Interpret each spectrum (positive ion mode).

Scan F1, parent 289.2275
{140.143, 100} <C9H18N+ (*C1CCCCN1CCCC)>;{141.146, 11};{289.227, 80} <precursor>
Interpretation: [M+H]+ of C18H28N2O, probably Bupivacaine, CCCCN1CCCCC1C(=O)Nc1c(C)cccc1C. Likely class: Carboxylic acids and derivatives. Elutes at 3.7 min.
Ranked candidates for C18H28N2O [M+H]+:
  Bupivacaine, CCCCN1CCCCC1C(=O)Nc1c(C)cccc1C (0.83)
  other (0.17)

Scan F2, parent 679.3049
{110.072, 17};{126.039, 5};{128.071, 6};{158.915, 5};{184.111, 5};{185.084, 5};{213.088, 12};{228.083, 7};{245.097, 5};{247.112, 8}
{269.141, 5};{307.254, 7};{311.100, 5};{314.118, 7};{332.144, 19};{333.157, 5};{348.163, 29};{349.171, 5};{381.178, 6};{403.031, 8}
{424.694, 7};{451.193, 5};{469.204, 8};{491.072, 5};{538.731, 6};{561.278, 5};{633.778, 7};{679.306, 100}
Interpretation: Ion formula probably C27H51O19+. This scan alone may not settle the call. Elutes at 2.5 min.

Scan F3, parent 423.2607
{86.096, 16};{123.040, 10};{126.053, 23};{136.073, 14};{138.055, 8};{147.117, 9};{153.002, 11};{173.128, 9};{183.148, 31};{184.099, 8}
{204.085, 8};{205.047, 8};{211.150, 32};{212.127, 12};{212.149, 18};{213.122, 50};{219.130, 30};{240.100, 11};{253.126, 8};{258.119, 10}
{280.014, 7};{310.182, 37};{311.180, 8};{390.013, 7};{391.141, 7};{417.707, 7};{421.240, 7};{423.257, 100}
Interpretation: Small ions: 147.117 C11H15+, 138.055 C7H8NO2+, 86.096 C5H12N+. Elutes at 2.6 min.

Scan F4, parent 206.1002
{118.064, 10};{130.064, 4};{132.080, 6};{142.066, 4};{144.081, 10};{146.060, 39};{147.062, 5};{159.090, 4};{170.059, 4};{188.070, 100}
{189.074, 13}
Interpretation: [M+H]+ of C11H12N2O2, probably Tryptophan, NC(Cc1c[nH]c2ccccc12)C(=O)O. Likely class: Indoles and derivatives. The selected precursor is its M+1 isotope peak. Elutes at 2.4 min.

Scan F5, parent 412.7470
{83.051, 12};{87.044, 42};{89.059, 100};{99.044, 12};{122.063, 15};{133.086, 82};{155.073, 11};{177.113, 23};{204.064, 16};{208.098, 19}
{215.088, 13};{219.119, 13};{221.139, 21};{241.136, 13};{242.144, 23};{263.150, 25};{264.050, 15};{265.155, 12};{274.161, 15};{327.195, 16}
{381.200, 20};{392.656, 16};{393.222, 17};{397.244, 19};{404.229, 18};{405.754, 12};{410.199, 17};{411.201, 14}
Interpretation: Small ions: 89.059 C4H9O2+, 87.044 C4H7O2+. Elutes at 3.4 min.

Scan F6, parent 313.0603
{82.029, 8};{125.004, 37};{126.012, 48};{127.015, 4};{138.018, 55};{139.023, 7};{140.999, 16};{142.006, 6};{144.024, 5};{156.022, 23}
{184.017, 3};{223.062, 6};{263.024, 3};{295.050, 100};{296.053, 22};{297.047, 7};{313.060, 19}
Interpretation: Precursor loses H2O to 295.050. Ranked ion formulas (unconfirmed): C16H10FN2O4+ (score 0.71, explains 86%); C11H13N4O5S+ (score 0.29, explains 81%). Top candidate: [M+H]+ of C16H9FN2O4. If C16H10FN2O4+: main product ions: 295.050 C16H8FN2O3+, 138.018 C6H4NO3+. Elutes at 2.7 min.

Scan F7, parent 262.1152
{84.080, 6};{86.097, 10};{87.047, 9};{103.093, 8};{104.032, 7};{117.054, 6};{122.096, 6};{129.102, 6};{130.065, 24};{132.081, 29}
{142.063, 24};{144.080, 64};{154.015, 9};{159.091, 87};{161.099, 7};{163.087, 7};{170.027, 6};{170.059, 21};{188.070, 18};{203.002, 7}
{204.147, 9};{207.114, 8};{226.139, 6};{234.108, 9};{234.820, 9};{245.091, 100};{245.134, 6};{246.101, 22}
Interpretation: Small ions: 132.081 C9H10N+, 129.102 C6H13N2O+, 122.096 C8H12N+, 117.054 C5H9O3+, 86.097 C5H12N+, 84.080 C5H10N+. Ranked ion formulas (unconfirmed): C11H17N3NaO3+ (score 0.36, explains 62%). Elutes at 2.5 min.

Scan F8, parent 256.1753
{89.059, 33} <C4H9O2+ (C6H17NO4 lost)>;{133.086, 30};{151.096, 3};{177.111, 4};{195.119, 4};{239.149, 100} <C10H23O6+ (NH3 lost)>;{240.153, 11}
Interpretation: Likely pentaethylene glycol, OCCOCCOCCOCCOCCO or a close isomer (C10H22O6, [M+NH4]+). Likely class: Organooxygen compounds. Elutes at 2.4 min.
Ranked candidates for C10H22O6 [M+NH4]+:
  pentaethylene glycol, OCCOCCOCCOCCOCCO (0.45)
  other (0.55)

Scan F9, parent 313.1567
{89.060, 6};{93.071, 4};{120.081, 100} <C8H10N+ (C10H11NO3 lost)>;{121.080, 8};{124.084, 4};{133.084, 4};{139.054, 7} <C11H7+ (C7H14N2O3 lost)>;{145.020, 4};{163.031, 7};{166.086, 22} <C9H12NO2+ (C9H9NO lost)>
{189.042, 9};{199.127, 3};{203.118, 3};{207.052, 7};{221.138, 4};{233.071, 7} <C15H9N2O+ (C3H12O2 lost)>;{251.077, 8};{271.030, 4};{277.091, 6};{293.139, 8}
{304.123, 4}
Interpretation: Tentatively Phe-Phe, NC(Cc1ccccc1)C(=O)NC(Cc1ccccc1)C(=O)O or a related isomer (C18H20N2O3, [M+H]+). This scan alone may not settle the call. Elutes at 3.2 min.
Ranked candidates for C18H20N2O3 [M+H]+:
  Phe-Phe, NC(Cc1ccccc1)C(=O)NC(Cc1ccccc1)C(=O)O (0.52)
  other (0.48)

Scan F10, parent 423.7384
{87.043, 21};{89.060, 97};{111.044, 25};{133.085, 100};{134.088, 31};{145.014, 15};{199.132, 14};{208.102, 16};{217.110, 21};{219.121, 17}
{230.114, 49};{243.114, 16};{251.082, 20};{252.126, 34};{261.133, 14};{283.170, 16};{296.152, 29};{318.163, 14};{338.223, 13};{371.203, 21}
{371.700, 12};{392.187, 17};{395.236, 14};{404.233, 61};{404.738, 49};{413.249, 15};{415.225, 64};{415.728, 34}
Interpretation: Small ions: 145.014 C5H5O5+, 111.044 C6H7O2+, 89.060 C4H9O2+. Elutes at 3.4 min.

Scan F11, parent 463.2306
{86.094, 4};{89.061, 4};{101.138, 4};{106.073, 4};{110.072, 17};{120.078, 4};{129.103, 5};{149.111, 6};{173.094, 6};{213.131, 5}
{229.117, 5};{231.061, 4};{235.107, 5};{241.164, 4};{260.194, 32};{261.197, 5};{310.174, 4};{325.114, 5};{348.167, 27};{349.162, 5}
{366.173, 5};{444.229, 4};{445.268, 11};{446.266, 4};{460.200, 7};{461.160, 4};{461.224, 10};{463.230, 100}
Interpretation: Small ions: 129.103 C6H13N2O+. Elutes at 2.5 min.

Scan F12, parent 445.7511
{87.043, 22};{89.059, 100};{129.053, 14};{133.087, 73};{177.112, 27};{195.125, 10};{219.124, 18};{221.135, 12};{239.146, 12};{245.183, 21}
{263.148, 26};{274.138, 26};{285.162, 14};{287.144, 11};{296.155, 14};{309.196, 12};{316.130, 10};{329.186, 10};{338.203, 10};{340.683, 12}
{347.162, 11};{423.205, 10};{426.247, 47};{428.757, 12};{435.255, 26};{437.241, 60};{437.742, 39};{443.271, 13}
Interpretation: Small ions: 89.059 C4H9O2+. Elutes at 3.4 min.

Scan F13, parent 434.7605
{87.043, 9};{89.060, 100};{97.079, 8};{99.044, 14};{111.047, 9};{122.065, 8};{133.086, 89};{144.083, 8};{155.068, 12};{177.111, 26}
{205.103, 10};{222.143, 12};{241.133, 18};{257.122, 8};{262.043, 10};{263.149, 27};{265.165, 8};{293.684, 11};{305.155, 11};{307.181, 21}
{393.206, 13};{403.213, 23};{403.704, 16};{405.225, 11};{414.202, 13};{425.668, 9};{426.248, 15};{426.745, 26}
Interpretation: Small ions: 89.060 C4H9O2+, 87.043 C4H7O2+. Elutes at 3.4 min.

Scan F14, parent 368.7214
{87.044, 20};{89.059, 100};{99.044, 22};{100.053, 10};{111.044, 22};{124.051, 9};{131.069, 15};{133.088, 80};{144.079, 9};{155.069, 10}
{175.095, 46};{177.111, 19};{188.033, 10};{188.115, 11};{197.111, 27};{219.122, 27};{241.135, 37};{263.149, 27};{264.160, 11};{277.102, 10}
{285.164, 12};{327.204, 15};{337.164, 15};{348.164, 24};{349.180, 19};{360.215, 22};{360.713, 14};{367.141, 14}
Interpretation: Small ions: 89.059 C4H9O2+, 87.044 C4H7O2+. Elutes at 3.3 min.

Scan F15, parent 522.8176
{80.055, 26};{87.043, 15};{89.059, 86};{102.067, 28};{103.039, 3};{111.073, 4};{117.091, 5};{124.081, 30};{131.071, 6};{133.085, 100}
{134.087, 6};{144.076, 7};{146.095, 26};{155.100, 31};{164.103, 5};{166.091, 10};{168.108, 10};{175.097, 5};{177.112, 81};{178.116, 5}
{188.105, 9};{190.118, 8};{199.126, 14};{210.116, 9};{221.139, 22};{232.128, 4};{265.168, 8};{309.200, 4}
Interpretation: Small ions: 144.076 C5H10N3O2+, 131.071 C6H11O3+, 89.059 C4H9O2+, 87.043 C4H7O2+. Elutes at 4.2 min.

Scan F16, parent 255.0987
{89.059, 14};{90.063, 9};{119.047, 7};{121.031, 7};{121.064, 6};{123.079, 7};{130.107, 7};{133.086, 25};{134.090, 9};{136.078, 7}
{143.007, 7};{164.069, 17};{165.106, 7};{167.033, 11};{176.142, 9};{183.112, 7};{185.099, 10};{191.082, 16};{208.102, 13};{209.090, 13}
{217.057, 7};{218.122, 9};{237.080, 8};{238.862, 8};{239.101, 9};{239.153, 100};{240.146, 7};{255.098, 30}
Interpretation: Ion formula probably C11H15N2O5+. This scan alone may not settle the call. Elutes at 2.4 min.

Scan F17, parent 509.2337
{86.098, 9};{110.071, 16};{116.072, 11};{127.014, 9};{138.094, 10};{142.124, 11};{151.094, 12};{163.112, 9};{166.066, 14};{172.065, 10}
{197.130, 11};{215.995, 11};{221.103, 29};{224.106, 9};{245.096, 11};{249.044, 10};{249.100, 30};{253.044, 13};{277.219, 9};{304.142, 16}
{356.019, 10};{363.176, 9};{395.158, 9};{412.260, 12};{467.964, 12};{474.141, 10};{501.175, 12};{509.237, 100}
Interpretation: Precursor loses C6H10O4 to 363.176. Small ions: 163.112 C11H15O+, 110.071 C5H8N3+. Elutes at 2.5 min.

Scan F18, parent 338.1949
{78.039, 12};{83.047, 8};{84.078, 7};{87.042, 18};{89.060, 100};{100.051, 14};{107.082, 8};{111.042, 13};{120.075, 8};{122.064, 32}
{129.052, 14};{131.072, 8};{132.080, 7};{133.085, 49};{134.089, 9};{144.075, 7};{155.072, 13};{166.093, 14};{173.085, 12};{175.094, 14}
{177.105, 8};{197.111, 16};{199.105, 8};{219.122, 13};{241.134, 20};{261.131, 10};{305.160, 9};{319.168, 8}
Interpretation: Small ions: 132.080 C9H10N+, 89.060 C4H9O2+. Elutes at 3.2 min.

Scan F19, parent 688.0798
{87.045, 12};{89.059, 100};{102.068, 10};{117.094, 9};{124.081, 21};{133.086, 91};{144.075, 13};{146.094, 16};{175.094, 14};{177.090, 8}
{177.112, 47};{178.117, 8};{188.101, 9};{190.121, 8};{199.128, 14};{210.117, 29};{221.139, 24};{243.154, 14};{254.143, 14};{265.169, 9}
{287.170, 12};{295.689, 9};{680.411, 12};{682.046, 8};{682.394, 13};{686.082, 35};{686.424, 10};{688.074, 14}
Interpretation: Small ions: 89.059 C4H9O2+, 87.045 C4H7O2+. Elutes at 4.2 min.

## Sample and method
Source: Homo sapiens
Instrument: maXis impact HD
Sample: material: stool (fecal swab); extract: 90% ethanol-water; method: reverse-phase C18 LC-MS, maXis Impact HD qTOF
Dataset: American Gut Phase 1 - Metabolomics
MassIVE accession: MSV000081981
